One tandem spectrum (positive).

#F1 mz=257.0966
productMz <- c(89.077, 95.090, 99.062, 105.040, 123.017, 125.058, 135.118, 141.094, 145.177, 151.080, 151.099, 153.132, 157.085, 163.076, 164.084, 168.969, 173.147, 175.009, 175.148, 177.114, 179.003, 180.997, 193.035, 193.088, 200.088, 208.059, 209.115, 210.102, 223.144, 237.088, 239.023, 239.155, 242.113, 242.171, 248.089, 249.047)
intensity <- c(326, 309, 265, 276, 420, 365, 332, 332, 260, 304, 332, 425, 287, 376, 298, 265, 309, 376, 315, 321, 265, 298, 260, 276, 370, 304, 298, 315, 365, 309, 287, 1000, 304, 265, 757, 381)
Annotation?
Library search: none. No confident formula. Low-mass fragments fit 141.094 C8H13O2+, 135.118 C10H15+. tR 1.1 min.

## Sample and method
Source: Homo sapiens
MS platform: maXis
Preparation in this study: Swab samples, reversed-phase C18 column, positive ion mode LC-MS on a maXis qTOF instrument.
Sample metadata: material: swab, mouth; method: C18 column, positive mode, maXis
Data set: Surferbiome Morocco
Accession: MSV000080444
